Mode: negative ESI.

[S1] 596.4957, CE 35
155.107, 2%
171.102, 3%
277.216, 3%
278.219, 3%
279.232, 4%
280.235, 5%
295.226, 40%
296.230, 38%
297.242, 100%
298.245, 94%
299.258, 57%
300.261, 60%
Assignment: Ion formula probably C36H67O6-. The selected precursor is its M+1 isotope peak. (p = 0.90). Observed at 2.0 min.

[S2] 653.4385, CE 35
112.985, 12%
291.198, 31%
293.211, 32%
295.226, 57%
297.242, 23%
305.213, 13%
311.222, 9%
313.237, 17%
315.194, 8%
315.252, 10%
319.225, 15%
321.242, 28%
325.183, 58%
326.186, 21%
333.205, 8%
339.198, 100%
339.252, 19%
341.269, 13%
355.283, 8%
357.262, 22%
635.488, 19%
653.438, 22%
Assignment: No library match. Candidate ion formulas, none certain: C40H61O7- (score 0.12, explains 92%). The spectrum may be mixed. Observed at 1.9 min.

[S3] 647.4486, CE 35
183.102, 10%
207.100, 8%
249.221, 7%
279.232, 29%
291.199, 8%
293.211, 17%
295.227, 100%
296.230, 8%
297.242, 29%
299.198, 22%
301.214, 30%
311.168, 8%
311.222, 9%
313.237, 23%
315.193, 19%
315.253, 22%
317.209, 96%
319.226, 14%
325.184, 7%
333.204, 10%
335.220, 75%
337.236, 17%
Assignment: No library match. Candidate ion formulas, none certain: C38H63O8- (score 0.40, explains 94%). Observed at 1.9 min.

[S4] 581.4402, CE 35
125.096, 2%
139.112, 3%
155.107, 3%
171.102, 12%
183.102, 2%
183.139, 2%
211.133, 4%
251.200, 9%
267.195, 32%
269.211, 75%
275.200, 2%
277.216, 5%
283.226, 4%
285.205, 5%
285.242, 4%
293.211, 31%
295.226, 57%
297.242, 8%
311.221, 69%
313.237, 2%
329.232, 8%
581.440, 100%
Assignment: Ion formula probably C34H61O7-. (p = 0.84). Observed at 1.9 min.
Peaks: 139.112 C9H15O- | 171.102 C9H15O3- | 211.133 C12H19O3- | 251.200 C16H27O2- | 267.195 C16H27O3- | 269.211 C16H29O3- | 277.216 C18H29O2- | 283.226 C17H31O3- | 285.205 C16H29O4- | 285.242 C17H33O3- | 293.211 C18H29O3- | 295.226 C18H31O3- | 297.242 C18H33O3- | 311.221 C18H31O4- | 329.232 C18H33O5- | 581.440 precursor

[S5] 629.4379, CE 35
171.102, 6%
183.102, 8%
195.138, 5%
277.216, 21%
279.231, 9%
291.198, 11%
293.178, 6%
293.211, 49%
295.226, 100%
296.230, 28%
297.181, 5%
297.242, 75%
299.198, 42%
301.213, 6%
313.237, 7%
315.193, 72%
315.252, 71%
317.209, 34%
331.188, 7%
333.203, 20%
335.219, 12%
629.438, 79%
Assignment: Ion C36H62NaO7-, likely [M+Na-2H]- of C36H64O7; structure open. Another ion of the same compound would help confirm this. (p = 0.84). Observed at 1.9 min.
Peaks: 171.102 C9H15O3- | 183.102 C10H15O3- | 195.138 C12H19O2- | 297.181 C18H26NaO2- | 315.252 C18H35O4- | 629.438 precursor

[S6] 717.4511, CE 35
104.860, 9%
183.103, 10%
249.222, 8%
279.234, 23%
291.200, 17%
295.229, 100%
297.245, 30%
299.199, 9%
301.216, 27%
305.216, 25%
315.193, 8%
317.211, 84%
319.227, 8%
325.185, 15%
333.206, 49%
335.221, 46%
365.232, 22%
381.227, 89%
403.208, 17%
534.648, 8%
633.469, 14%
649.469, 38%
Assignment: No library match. Candidate ion formulas, none certain: C36H65N2O12- (score 0.11, explains 91%). Observed at 1.9 min.

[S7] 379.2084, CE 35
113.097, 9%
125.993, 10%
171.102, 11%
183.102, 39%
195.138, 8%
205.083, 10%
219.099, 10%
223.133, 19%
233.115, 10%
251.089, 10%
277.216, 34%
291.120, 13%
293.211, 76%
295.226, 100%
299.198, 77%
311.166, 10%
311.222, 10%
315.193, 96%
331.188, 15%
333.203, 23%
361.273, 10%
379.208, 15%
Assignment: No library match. No confident formula. Neutral losses: CH2O2 to 333.203, CH2O2 + H2O to 315.193. Observed at 2.0 min.

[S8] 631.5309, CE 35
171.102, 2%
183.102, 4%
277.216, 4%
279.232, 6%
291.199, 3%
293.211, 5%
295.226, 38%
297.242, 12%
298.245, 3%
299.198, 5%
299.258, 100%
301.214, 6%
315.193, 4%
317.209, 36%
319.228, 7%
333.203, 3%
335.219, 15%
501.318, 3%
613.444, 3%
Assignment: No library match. Candidate ion formulas, none certain: C40H71O5- (score 0.77, explains 88%). If C40H71O5-: assigned ions: 335.219 C20H31O4-, 319.228 C20H31O3-, 317.209 C20H29O3-, 301.214 C20H29O2-, 299.258 C18H35O3-, 299.198 C20H27O2-, 297.242 C18H33O3-, 295.226 C18H31O3-, 293.211 C18H29O3-, 279.232 C18H31O2-, 277.216 C18H29O2-, 183.102 C10H15O3-. The spectrum may be mixed. Observed at 2.0 min.

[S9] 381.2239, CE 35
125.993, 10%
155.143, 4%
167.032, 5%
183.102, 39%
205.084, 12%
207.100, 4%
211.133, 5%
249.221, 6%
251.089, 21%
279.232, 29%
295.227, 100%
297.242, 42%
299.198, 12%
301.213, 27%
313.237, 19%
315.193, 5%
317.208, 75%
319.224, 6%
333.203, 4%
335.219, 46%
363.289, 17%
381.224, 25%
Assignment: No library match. No confident formula. Neutral losses: CH2O2 to 335.219, CH2O2 + H2O to 317.208. Observed at 1.9 min.

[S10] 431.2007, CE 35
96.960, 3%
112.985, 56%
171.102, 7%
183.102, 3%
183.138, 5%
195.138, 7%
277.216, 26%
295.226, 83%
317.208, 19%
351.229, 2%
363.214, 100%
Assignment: Probably not a sample metabolite as such: magnesium adduct ion, MgC15H36N2O8Cl-. (p = 0.53). Observed at 1.9 min.

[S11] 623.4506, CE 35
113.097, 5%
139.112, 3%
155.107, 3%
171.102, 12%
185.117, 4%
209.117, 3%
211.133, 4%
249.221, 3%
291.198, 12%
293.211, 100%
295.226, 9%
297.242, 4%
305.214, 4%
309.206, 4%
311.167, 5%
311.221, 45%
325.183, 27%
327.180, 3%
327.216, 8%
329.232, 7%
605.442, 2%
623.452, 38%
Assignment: Ion formula probably C36H63O8-. A better scan would help confirm this. (p = 0.82). Observed at 1.9 min.
Peaks: 113.097 C7H13O- | 171.102 C9H15O3- | 185.117 C10H17O3- | 211.133 C12H19O3- | 291.198 C18H27O3- | 293.211 C18H29O3- | 295.226 C18H31O3- | 297.242 C18H33O3- | 311.167 C13H27O8- | 311.221 C18H31O4- | 327.216 C18H31O5- | 329.232 C18H33O5- | 623.452 precursor

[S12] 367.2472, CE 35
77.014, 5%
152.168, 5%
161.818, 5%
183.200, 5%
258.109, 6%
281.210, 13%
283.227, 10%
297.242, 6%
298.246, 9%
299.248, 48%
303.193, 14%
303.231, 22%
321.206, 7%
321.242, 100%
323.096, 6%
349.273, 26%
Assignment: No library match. No confident formula. Neutral losses: CH2O2 to 321.242, CH2O2 + H2O to 303.231. Observed at 1.9 min.

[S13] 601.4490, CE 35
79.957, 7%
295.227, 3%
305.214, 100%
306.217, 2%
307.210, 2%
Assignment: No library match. Candidate ion formulas, none certain: C34H65O6S- (score 0.10, explains 95%). Observed at 1.9 min.

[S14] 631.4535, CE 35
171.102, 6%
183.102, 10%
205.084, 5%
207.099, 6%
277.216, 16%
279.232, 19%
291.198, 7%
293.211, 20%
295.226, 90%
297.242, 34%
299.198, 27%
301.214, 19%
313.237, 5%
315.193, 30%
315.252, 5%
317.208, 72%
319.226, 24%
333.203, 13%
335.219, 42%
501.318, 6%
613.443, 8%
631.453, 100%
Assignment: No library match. Candidate ion formulas, none certain: C38H63O7- (score 0.64, explains 95%); C33H63N2O9- (score 0.25, explains 100%). Top candidate: [M-H]- of C38H64O7. If C38H63O7-: fragment formulas: 613.443 C38H61O6-, 501.318 C30H45O6-, 335.219 C20H31O4-, 333.203 C20H29O4-, 319.226 C20H31O3-, 317.208 C20H29O3-, 315.252 C18H35O4-, 315.193 C20H27O3-, 313.237 C18H33O4-, 301.214 C20H29O2-, 299.198 C20H27O2-, 297.242 C18H33O3-, 295.226 C18H31O3-, 293.211 C18H29O3-, 291.198 C18H27O3-, 279.232 C18H31O2-, 277.216 C18H29O2-, 183.102 C10H15O3-, 171.102 C9H15O3-. Observed at 1.9 min.

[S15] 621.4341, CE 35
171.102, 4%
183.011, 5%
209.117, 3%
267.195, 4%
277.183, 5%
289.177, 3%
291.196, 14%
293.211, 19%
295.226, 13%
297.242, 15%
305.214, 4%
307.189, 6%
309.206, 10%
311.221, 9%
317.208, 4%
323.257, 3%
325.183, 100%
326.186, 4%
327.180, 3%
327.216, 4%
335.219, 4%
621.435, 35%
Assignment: Ion C36H61O8-, likely [M-H]- of C36H62O8; structure open. (p = 0.76). Observed at 1.9 min.
Peaks: 171.102 C9H15O3- | 267.195 C16H27O3- | 291.196 C18H27O3- | 293.211 C18H29O3- | 295.226 C18H31O3- | 297.242 C18H33O3- | 307.189 C18H27O4- | 309.206 C18H29O4- | 311.221 C18H31O4- | 317.208 C20H29O3- | 327.216 C18H31O5- | 621.435 precursor

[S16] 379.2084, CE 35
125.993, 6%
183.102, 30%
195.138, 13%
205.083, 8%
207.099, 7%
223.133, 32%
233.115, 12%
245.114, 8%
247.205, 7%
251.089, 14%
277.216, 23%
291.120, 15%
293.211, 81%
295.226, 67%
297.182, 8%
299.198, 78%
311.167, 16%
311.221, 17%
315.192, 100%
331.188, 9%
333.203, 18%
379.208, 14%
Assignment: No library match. No confident formula. Neutral losses: CH2O2 to 333.203, CH2O2 + H2O to 315.192. Observed at 1.9 min.

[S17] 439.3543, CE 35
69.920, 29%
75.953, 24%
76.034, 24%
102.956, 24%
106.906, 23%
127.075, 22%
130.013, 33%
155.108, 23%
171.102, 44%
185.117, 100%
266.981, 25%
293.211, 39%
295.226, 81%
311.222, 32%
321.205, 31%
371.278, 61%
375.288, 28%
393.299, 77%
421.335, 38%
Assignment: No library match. Candidate ion formulas, none certain: C25H47N2O4- (score 0.22, explains 58%). Observed at 1.9 min.

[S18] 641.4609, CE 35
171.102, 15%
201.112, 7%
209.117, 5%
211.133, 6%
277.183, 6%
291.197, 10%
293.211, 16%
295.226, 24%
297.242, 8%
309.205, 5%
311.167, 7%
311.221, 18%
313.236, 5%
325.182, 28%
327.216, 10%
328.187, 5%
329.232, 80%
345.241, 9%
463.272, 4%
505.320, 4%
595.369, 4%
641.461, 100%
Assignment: Ion formula probably C36H65O9-. Another ion of the same compound would help confirm this. (p = 0.77). Observed at 1.9 min.
Peaks: 171.102 C9H15O3- | 201.112 C10H17O4- | 209.117 C12H17O3- | 211.133 C12H19O3- | 291.197 C18H27O3- | 293.211 C18H29O3- | 295.226 C18H31O3- | 297.242 C18H33O3- | 309.205 C18H29O4- | 311.221 C18H31O4- | 313.236 C18H33O4- | 327.216 C18H31O5- | 329.232 C18H33O5- | 345.241 C22H33O3- | 641.461 precursor

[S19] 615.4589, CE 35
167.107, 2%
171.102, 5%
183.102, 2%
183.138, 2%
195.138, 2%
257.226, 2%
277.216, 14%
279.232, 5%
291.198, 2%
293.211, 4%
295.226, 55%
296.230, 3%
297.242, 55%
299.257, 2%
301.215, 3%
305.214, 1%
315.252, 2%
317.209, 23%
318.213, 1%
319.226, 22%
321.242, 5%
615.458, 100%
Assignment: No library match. Candidate ion formulas, none certain: C38H63O6- (score 0.44, explains 94%); C33H63N2O8- (score 0.27, explains 96%). Observed at 1.9 min.

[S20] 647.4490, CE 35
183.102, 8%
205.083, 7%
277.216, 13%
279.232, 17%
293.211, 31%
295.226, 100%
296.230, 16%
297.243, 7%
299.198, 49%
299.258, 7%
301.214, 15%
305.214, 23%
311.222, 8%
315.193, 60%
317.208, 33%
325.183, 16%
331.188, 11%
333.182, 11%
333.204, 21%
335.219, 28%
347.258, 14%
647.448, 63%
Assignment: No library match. Candidate ion formulas, none certain: C38H63O8- (score 0.33, explains 96%). Observed at 2.0 min.

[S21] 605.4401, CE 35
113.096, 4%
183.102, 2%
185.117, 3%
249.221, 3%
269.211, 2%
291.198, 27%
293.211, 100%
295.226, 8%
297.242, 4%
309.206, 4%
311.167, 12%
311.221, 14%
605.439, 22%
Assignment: Ion formula probably C36H61O7-. (p = 0.55). Observed at 1.9 min.
Peaks: 291.198 C18H27O3- | 293.211 C18H29O3- | 295.226 C18H31O3- | 311.167 C20H23O3- | 311.221 C18H31O4- | 605.439 precursor

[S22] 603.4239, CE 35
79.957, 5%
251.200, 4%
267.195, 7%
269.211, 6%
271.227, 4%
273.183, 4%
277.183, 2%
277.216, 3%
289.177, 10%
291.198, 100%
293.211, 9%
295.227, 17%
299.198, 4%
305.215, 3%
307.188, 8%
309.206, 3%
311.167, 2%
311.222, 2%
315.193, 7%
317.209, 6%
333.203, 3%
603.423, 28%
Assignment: Ion formula probably C34H60NaO7-. Another ion of the same compound would help confirm this. Observed at 1.9 min.

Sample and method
Organism: Homo sapiens
Instrument: Obitrap ID-X Tribrid
Method: HILIC, negative ESI, metabolomics
Clinical group: deceased body donor
Decomposition stage: Skeletonised
Time: 872 days post-mortem
Material: tibial bone
Title: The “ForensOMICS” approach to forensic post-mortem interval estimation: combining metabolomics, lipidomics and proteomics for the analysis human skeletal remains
